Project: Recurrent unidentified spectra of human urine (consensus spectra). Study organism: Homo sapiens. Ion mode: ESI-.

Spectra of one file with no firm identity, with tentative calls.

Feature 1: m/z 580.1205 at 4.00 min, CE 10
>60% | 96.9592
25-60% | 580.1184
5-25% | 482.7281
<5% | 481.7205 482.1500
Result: Reads as inorganic or metal-containing ion. A better scan would help confirm this. (p = 0.78)

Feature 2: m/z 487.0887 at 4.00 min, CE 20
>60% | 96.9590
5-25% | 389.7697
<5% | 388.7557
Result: Reads as inorganic or metal-containing ion. (p = 0.80)

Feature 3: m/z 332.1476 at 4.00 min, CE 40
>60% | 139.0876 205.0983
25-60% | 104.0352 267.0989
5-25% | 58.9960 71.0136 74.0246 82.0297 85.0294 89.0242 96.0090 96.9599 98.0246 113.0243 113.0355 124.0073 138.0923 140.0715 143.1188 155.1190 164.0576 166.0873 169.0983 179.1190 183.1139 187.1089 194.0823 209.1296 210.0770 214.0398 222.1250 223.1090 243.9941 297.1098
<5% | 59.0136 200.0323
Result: C13H22N3O7-; most likely C13H23N3O7 as [M-H]-. No structure assigned. A better scan would help confirm this. (p = 0.92).
Assigned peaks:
- 59.0136: C2H3O2-
- 71.0136: C3H3O2-
- 74.0246: C2H4NO2-
- 82.0297: C4H4NO-
- 85.0294: C4H5O2-
- 89.0242: C3H5O3-
- 96.0090: C4H2NO2-
- 98.0246: C4H4NO2-
- 104.0352: C3H6NO3-
- 113.0243: C5H5O3-
- 113.0355: C4H5N2O2-
- 138.0923: C8H12NO- loss of C5H10N2O6
- 139.0876: C7H11N2O- loss of C6H11NO6
- 140.0715: C7H10NO2- loss of C6H12N2O5
- 143.1188: C7H15N2O- loss of C6H7NO6
- 155.1190: C8H15N2O- loss of C5H7NO6
- 164.0576: C5H10NO5- loss of C8H12N2O2
- 166.0873: C9H12NO2- loss of C4H10N2O5
- 169.0983: C8H13N2O2- loss of C5H9NO5
- 179.1190: C10H15N2O- loss of C3H7NO6
- 183.1139: C9H15N2O2- loss of C4H7NO5
- 187.1089: C8H15N2O3- loss of C5H7NO4
- 194.0823: C10H12NO3- loss of C3H10N2O4
- 200.0323: C6H6N3O5- loss of C7H16O2
- 205.0983: C11H13N2O2- loss of C2H9NO5
- 209.1296: C11H17N2O2- loss of C2H5NO5
- 210.0770: C10H12NO4- loss of C3H10N2O3
- 222.1250: C11H16N3O2- loss of C2H6O5
- 223.1090: C11H15N2O3- loss of C2H7NO4
- 267.0989: C12H15N2O5- loss of CH7NO2
- 297.1098: C13H17N2O6- loss of H2O + NH3
Ranked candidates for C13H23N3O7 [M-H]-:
- Asp-Leu-Ser, CC(C)CC(NC(=O)C(N)CC(=O)O)C(=O)NC(CO)C(=O)O: 19%
- Asp-Ile-Ser, CCC(C)C(NC(=O)C(N)CC(=O)O)C(=O)NC(CO)C(=O)O: 10%
- none of these: 71%

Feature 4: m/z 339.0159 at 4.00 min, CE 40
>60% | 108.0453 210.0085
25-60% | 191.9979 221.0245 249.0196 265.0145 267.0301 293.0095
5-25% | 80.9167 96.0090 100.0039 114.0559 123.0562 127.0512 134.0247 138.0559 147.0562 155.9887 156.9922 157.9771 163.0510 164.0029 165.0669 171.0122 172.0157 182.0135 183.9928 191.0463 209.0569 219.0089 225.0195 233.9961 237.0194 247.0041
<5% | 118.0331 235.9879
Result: Formula candidates: C9H11N2O10S-, score 0.31; C11H13Cl2N2O6-, score 0.24; C9H13N2O8P2-, score 0.22. Neutral losses: CH2O2 to 293.0095, C2H2O3 to 265.0145. By mass alone: 114.0559 C5H8NO2-, 100.0039 C3H2NO3-, 96.0090 C4H2NO2-.

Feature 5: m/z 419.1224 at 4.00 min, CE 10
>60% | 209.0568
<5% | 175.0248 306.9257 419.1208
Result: Best ion formula, uncertain: C16H21N2O11-. The selected precursor is its M+2 isotope peak. (p = 0.65)

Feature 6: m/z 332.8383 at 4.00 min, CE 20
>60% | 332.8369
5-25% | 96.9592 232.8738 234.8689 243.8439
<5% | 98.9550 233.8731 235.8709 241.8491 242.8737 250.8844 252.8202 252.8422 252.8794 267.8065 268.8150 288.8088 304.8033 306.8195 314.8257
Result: Reads as inorganic or metal-containing ion. (p = 0.80)

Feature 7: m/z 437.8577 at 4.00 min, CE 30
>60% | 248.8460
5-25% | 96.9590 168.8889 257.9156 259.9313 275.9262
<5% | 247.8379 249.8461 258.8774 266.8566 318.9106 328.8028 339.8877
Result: Reads as inorganic or metal-containing ion. (p = 0.80)

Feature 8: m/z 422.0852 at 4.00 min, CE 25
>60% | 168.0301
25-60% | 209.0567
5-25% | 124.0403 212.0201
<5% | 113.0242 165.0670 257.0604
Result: Formula candidates: C17H16N3O10-, score 0.54; C18H20N3O5S2-, score 0.33. Top candidate: [M-H]- of C17H17N3O10. Under C17H16N3O10-: fragment formulas: 212.0201 C8H6NO6-, 209.0567 C9H9N2O4-, 168.0301 C7H6NO4-, 124.0403 C6H6NO2-.

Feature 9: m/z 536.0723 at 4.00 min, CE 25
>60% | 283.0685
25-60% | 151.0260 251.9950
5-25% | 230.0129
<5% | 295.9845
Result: Formula candidates: C14H24N3O15P2-, score 0.12.

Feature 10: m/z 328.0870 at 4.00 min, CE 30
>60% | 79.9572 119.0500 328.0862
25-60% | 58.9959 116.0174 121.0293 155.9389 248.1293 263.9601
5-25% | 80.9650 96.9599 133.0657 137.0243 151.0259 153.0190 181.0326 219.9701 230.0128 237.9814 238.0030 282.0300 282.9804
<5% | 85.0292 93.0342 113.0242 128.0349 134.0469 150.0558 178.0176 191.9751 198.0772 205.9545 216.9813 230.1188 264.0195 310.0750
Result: Best ion formula, uncertain: C14H18NO6S-. (p = 0.59).
Assigned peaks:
- 58.9959: C2H3S-
- 80.9650: HO3S-
- 93.0342: C6H5O-
- 96.9599: HO4S-
- 113.0242: C5H5O3-
- 116.0174: C4H6NOS-
- 119.0500: C8H7O-
- 121.0293: C7H5O2-
- 128.0349: C5H6NO3-
- 133.0657: C9H9O- loss of C5H9NO5S
- 137.0243: C7H5O3- loss of C7H13NO3S
- 151.0259: C4H7O6- loss of C10H11NS
- 153.0190: C7H5O4- loss of C7H13NO2S
- 178.0176: C5H8NO4S- loss of C9H10O2
- 181.0326: C9H9O2S- loss of C5H9NO4
- 230.0128: C8H8NO5S- loss of C6H10O
- 230.1188: C14H16NO2- loss of H2O4S
- 248.1293: C14H18NO3- loss of SO3
- 328.0862: C14H18NO6S- precursor

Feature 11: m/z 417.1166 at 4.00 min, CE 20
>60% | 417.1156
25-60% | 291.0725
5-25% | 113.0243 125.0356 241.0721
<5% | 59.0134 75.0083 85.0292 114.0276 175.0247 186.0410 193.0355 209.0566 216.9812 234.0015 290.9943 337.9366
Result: C16H21N2O11-; most likely C16H22N2O11 as [M-H]-. No structure assigned. (p = 0.81).
Assigned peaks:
- 113.0243: C5H5O3-
- 125.0356: C5H5N2O2-
- 175.0247: C6H7O6-
- 186.0410: C7H8NO5-
- 193.0355: C6H9O7-
- 209.0566: C9H9N2O4-
- 241.0721: C11H13O6- loss of C5H8N2O5
- 291.0725: C11H15O9- loss of C5H6N2O2
- 417.1156: C16H21N2O11- precursor
Ranked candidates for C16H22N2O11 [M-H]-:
- Cc1cn(C2CC(O)C(COC3OC(C(=O)O)C(O)C(O)C3O)O2)c(=O)[nH]c1=O: 20%
- Cc1cn(C2(C3OC(C(=O)O)C(O)C(O)C3O)CC(O)C(CO)O2)c(=O)[nH]c1=O: 7%
- Cc1cn(C2CC(OC3OC(C(=O)O)C(O)C(O)C3O)C(CO)O2)c(=O)[nH]c1=O (in silico): 3%
- none of these: 70%

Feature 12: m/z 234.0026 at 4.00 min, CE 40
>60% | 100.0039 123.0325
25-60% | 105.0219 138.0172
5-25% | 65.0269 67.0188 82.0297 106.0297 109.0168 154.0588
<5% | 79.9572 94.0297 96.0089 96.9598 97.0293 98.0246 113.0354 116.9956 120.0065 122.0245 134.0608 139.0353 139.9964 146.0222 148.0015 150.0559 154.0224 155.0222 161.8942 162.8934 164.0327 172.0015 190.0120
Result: By mass alone: 100.0039 C3H2NO3-, 82.0297 C4H4NO-.

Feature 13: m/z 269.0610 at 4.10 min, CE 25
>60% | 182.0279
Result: C11H13N2O4S-; most likely C11H14N2O4S as [M-H]-. No structure assigned. Class: Carboxylic acids and derivatives. (p = 0.99).
Assigned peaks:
- 182.0279: C8H8NO2S- loss of C3H5NO2
Ranked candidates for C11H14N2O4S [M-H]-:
- 3-(Cystein-S-yl)paracetamol, CC(=O)Nc1ccc(O)c(SCC(N)C(=O)O)c1: 46%
- CC(=O)Nc1ccc(O)cc1SCC(N)C(=O)O: 3%
- none of these: 51%

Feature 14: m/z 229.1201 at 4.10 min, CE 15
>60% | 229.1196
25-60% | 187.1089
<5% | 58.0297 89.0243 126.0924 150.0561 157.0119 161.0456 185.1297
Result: Tentatively N,N'-Diacetyl-lysine, CC(=O)NCCCCC(NC(C)=O)C(=O)O (C10H18N2O4, [M-H]-). (p = 0.70).
Assigned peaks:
- 58.0297: C2H4NO- loss of C8H13NO3
- 89.0243: C3H5O3- loss of C7H12N2O
- 150.0561: C8H8NO2- loss of C2H9NO2
- 185.1297: C9H17N2O2- loss of CO2
- 187.1089: C8H15N2O3- loss of C2H2O
- 229.1196: C10H17N2O4- precursor
Ranked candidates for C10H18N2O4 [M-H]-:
- N,N'-Diacetyl-lysine, CC(=O)NCCCCC(NC(C)=O)C(=O)O: 70%
- none of these: 30%

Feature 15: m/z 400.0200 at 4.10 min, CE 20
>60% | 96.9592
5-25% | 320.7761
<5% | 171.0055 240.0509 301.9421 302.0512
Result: Reads as inorganic or metal-containing ion. (p = 0.80)

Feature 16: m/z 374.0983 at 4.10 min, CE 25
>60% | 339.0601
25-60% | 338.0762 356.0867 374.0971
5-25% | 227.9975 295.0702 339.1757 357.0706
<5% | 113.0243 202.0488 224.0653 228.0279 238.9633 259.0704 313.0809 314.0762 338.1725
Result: Formula candidates: C17H16N3O7-, score 0.59. Top candidate: [M-H]- of C17H17N3O7. Under C17H16N3O7-: peaks explained: 357.0706 C17H13N2O7-, 356.0867 C17H14N3O6-, 339.0601 C17H11N2O6-, 338.0762 C17H12N3O5-, 314.0762 C15H12N3O5-, 313.0809 C16H13N2O5-. Neutral losses: NH3 to 357.0706, H2O to 356.0867, H2O + NH3 to 339.0601, 2 H2O to 338.0762.
